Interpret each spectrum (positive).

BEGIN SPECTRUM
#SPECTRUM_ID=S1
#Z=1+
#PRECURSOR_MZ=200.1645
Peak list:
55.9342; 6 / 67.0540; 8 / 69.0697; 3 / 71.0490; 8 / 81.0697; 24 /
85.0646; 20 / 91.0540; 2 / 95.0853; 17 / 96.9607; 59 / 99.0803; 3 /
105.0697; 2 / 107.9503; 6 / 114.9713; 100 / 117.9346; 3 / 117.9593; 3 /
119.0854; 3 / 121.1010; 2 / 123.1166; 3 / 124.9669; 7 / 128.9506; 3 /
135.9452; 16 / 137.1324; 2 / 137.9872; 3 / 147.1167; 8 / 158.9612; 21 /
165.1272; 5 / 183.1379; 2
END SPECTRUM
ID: Ion formula probably C11H22NO2+. The call may need more than this one scan. Much of the strong signal is not assigned to this ion. Elutes at 11.8 min. Energy setting: 20.

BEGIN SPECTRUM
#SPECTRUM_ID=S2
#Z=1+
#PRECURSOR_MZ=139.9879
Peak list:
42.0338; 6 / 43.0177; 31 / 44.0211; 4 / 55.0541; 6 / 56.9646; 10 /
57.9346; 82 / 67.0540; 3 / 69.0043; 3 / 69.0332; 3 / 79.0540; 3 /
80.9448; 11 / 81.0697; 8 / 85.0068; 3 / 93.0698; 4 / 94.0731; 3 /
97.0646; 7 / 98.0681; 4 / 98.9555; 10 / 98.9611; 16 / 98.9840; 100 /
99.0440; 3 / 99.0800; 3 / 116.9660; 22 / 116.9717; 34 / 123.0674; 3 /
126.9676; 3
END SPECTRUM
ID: Reads as inorganic or metal-containing ion. This scan alone may not settle the call. Elutes at 12.1 min. Energy setting: 35.

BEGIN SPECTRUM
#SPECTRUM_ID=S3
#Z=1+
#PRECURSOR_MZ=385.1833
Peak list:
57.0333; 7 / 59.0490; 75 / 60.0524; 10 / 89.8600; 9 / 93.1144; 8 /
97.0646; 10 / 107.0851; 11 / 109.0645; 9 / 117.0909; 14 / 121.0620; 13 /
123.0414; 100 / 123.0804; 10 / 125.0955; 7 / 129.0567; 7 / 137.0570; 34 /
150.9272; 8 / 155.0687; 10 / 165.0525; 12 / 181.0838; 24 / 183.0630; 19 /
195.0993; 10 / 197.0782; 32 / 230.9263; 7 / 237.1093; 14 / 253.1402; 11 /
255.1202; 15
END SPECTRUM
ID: Likely formula C17H30O8 ([M+Na]+, ion C17H30NaO8+). Elutes at 11.9 min. Energy setting: 35.
Annotated peaks: 57.0333 C3H5O+; 59.0490 C3H7O+; 97.0646 C6H9O+; 107.0851 C8H11+; 109.0645 C7H9O+; 117.0909 C6H13O2+; 121.0620 C6H10NaO+; 123.0414 C5H8NaO2+; 123.0804 C8H11O+; 125.0955 C8H13O+; 137.0570 C6H10NaO2+; 165.0525 C7H10NaO3+; 181.0838 C8H14NaO3+; 183.0630 C7H12NaO4+; 195.0993 C9H16NaO3+; 197.0782 C8H14NaO4+; 237.1093 C11H18NaO4+; 253.1402 C12H22NaO4+; 255.1202 C11H20NaO5+

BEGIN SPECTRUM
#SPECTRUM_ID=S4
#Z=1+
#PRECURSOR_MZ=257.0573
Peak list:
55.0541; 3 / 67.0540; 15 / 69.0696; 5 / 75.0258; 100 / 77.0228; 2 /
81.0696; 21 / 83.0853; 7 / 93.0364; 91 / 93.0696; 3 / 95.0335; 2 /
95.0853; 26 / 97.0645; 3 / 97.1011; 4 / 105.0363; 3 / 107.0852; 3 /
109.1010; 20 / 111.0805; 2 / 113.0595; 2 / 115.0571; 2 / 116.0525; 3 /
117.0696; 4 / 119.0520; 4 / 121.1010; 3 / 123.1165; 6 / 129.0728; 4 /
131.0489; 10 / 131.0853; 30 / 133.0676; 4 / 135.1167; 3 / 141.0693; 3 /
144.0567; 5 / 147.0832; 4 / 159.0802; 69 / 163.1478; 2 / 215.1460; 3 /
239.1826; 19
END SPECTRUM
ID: Precursor loses H3PO4 to 159.0802. By mass alone: 131.0853 C10H11+, 109.1010 C8H13+, 95.0853 C7H11+, 83.0853 C6H11+, 81.0696 C6H9+, 69.0696 C5H9+, 67.0540 C5H7+. Formula: undetermined. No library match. The spectrum may be mixed. Elutes at 12.2 min. Energy setting: 20.

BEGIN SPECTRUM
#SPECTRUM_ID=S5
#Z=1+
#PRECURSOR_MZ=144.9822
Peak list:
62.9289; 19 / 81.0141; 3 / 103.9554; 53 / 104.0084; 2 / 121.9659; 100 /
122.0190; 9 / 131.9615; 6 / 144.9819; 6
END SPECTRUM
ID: Reads as inorganic or metal-containing ion. This scan alone may not settle the call. Elutes at 12.1 min. Energy setting: 20.

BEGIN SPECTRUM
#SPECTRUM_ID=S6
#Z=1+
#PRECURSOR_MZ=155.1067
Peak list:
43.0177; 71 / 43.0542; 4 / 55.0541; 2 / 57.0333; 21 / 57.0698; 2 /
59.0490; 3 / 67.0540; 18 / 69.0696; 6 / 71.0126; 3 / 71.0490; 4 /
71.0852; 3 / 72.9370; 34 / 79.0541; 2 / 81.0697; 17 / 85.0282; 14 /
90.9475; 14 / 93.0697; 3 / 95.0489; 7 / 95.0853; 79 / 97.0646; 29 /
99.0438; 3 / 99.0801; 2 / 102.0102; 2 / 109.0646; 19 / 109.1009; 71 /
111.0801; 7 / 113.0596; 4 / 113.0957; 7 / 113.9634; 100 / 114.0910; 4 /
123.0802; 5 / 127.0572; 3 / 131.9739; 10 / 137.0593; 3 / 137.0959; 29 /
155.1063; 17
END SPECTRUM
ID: Likely formula C9H14O2 ([M+H]+, ion C9H15O2+). Elutes at 12.1 min. Energy setting: 20.
Annotated peaks: 43.0177 C2H3O+; 57.0333 C3H5O+ loss of C6H10O; 67.0540 C5H7+ loss of C4H8O2; 69.0696 C5H9+ loss of C4H6O2; 71.0490 C4H7O+ loss of C5H8O; 81.0697 C6H9+ loss of C3H6O2; 85.0282 C4H5O2+ loss of C5H10; 95.0489 C6H7O+ loss of C3H8O; 95.0853 C7H11+ loss of C2H4O2; 97.0646 C6H9O+ loss of C3H6O; 109.0646 C7H9O+ loss of C2H6O; 109.1009 C8H13+ loss of CH2O2; 111.0801 C7H11O+ loss of C2H4O; 113.0957 C7H13O+ loss of C2H2O; 123.0802 C8H11O+ loss of CH4O; 137.0959 C9H13O+ loss of H2O; 155.1063 C9H15O2+ (precursor)

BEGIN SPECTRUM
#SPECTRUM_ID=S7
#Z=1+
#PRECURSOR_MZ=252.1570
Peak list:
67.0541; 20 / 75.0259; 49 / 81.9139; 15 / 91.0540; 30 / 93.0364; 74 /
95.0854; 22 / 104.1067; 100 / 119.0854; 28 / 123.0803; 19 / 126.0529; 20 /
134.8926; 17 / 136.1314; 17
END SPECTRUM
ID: By mass alone: 104.1067 C5H14NO+, 95.0854 C7H11+, 67.0541 C5H7+. Commonly read as 104.1067 (choline), though other structures fit. Formula: undetermined. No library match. Elutes at 11.8 min. Energy setting: 35.

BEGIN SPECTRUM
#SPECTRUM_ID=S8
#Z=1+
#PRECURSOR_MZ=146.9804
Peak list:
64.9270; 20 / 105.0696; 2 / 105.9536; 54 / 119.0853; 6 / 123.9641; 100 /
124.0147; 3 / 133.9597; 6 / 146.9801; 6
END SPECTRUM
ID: Reads as inorganic or metal-containing ion. Elutes at 12.1 min. Energy setting: 20.

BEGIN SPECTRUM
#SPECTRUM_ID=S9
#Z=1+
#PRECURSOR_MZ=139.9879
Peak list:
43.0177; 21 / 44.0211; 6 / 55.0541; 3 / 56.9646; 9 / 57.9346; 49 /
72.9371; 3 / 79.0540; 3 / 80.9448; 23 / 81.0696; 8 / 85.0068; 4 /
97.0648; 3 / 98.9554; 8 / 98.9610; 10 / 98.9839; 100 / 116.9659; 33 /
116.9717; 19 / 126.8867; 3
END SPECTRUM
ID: Formula: undetermined. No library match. Elutes at 11.8 min. Energy setting: 35.

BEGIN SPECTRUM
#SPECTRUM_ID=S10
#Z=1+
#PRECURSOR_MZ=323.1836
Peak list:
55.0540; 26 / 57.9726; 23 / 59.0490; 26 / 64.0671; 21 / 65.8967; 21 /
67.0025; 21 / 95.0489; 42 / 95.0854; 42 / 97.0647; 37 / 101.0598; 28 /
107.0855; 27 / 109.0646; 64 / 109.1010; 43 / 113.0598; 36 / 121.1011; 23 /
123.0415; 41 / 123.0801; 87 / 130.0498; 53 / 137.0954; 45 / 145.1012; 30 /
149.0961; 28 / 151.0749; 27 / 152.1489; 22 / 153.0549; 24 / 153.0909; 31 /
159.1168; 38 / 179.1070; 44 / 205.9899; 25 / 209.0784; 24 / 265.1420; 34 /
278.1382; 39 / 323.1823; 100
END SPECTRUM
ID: By mass alone: 159.1168 C12H15+, 153.0909 C9H13O2+, 149.0961 C10H13O+, 145.1012 C11H13+, 137.0954 C9H13O+, 130.0498 C5H8NO3+, 123.0801 C8H11O+, 121.1011 C9H13+, 113.0598 C6H9O2+, 109.1010 C8H13+, 109.0646 C7H9O+, 107.0855 C8H11+, 101.0598 C5H9O2+, 97.0647 C6H9O+, 95.0854 C7H11+, 95.0489 C6H7O+, 59.0490 C3H7O+, 55.0540 C4H7+. Formula: undetermined. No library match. Elutes at 11.9 min. Energy setting: 35.

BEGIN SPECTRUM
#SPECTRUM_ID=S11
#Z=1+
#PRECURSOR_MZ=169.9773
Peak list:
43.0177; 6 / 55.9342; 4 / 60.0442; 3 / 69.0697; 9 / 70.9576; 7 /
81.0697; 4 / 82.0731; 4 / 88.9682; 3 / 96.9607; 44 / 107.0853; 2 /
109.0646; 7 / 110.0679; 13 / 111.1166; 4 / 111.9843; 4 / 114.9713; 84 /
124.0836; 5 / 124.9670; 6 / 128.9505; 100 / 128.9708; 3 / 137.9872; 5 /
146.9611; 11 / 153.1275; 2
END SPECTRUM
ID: Reads as inorganic or metal-containing ion. Elutes at 11.9 min. Energy setting: 20.

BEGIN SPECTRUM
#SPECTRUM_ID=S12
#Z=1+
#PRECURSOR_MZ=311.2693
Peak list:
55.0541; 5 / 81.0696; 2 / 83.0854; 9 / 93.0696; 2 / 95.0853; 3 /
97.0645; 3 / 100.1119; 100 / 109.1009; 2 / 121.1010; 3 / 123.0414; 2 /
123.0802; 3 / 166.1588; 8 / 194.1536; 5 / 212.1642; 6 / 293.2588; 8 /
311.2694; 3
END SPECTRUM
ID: [M+H]+ of C18H34N2O2; best candidate, uncertain: 1,8-diazacycloicosane-9,20-dione, O=C1CCCCCCCCCCC(=O)NCCCCCCN1. The spectrum may be mixed. Elutes at 12.1 min. Energy setting: 35.
Structure candidates for C18H34N2O2 [M+H]+, most likely first: 1,8-diazacycloicosane-9,20-dione, O=C1CCCCCCCCCCC(=O)NCCCCCCN1 0.52; something else 0.48
Annotated peaks: 55.0541 C4H7+; 83.0854 C6H11+; 100.1119 C6H14N+; 166.1588 C11H20N+; 194.1536 C12H20NO+; 212.1642 C12H22NO2+ loss of C6H13N; 293.2588 C18H33N2O+ loss of H2O; 311.2694 C18H35N2O2+ (precursor)

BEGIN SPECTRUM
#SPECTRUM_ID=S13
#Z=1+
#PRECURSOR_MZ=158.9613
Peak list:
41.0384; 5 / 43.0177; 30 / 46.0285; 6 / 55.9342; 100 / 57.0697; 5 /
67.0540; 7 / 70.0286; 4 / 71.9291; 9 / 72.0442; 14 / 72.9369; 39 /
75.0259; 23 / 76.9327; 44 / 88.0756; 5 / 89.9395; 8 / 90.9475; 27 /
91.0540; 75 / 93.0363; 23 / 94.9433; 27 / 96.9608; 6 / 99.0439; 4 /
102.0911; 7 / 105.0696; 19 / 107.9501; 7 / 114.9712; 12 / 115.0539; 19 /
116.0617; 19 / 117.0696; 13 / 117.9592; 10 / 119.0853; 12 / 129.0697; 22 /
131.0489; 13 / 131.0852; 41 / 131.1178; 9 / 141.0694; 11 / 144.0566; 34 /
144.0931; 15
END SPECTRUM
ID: Likely iron adduct ion: FeC3H5NO3+. Elutes at 12.2 min. Energy setting: 35.

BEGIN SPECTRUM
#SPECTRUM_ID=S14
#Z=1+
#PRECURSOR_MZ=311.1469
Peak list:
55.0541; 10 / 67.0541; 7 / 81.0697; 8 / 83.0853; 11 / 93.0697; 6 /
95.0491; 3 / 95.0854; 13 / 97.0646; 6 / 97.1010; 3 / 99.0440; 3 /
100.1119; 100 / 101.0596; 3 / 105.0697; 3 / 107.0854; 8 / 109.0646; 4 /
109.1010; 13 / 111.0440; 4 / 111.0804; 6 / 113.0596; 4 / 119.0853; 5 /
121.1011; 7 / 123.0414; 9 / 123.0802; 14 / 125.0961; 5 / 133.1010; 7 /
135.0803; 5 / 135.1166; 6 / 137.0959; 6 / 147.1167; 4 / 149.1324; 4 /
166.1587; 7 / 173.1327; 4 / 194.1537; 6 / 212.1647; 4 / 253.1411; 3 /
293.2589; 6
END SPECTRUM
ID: Ion formula probably C14H24NaO6+. This scan alone may not settle the call. Much of the strong signal is not assigned to this ion. The spectrum may be mixed. Elutes at 12.1 min. Energy setting: 35.

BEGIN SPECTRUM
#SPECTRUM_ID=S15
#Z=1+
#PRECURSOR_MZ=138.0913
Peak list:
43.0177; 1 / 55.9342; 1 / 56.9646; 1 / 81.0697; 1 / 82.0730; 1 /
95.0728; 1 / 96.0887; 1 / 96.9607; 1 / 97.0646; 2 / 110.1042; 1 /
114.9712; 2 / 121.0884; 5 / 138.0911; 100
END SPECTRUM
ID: Ion formula probably C8H12NO+. Elutes at 12.0 min. Energy setting: 20.
Structure candidates for C8H12NO [M]+, most likely first: 1-hydroxy-2,3,6-trimethylpyridin-1-ium, Cc1ccc(C)[n+](O)c1C 0.18; 1-hydroxy-3,4,5-trimethylpyridin-1-ium, Cc1c[n+](O)cc(C)c1C 0.11; 1-hydroxy-2,4,6-trimethylpyridin-1-ium, Cc1cc(C)[n+](O)c(C)c1 0.11; 1-hydroxy-2,3,4-trimethylpyridin-1-ium, Cc1cc[n+](O)c(C)c1C 0.05; 1-hydroxy-2,4,5-trimethylpyridin-1-ium, Cc1cc(C)[n+](O)cc1C 0.03; something else 0.52
Annotated peaks: 43.0177 C2H3O+ loss of C6H9N; 81.0697 C6H9+ loss of C2H3NO; 97.0646 C6H9O+ loss of C2H3N; 121.0884 C8H11N+•; 138.0911 C8H12NO+ (precursor)

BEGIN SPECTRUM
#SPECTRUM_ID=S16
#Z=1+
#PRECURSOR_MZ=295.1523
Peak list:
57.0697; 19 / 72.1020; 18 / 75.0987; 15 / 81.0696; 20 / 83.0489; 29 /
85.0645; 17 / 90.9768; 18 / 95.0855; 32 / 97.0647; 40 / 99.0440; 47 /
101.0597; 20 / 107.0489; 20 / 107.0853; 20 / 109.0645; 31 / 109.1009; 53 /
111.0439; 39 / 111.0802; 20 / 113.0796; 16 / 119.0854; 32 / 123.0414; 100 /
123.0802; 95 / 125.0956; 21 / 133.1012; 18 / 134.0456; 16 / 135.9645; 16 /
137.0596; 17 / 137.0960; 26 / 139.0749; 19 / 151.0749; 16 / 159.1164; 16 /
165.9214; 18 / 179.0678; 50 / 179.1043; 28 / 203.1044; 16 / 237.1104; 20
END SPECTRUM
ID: By mass alone: 159.1164 C12H15+, 137.0960 C9H13O+, 137.0596 C8H9O2+, 134.0456 C5H4N5+, 133.1012 C10H13+, 125.0956 C8H13O+, 123.0802 C8H11O+, 119.0854 C9H11+, 111.0802 C7H11O+, 111.0439 C6H7O2+, 109.1009 C8H13+, 109.0645 C7H9O+, 107.0853 C8H11+, 107.0489 C7H7O+, 101.0597 C5H9O2+, 99.0440 C5H7O2+, 97.0647 C6H9O+, 95.0855 C7H11+, 85.0645 C5H9O+, 83.0489 C5H7O+, 81.0696 C6H9+, 57.0697 C4H9+. Ranked ion formulas (unconfirmed): C14H24NaO5+ (96% of fragment height). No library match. The spectrum may be mixed. Elutes at 12.1 min. Energy setting: 35.

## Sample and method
Organism or sample type: Homo sapiens
Instrument: Thermo Orbitrap Fusion Lumos Tribrid
Treatment: rapamycin (mTOR inhibitor)
Health: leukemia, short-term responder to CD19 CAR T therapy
Method: reversed-phase positive mode
Material: CAR-T cells
Sample: outcome: Short term responders
Title: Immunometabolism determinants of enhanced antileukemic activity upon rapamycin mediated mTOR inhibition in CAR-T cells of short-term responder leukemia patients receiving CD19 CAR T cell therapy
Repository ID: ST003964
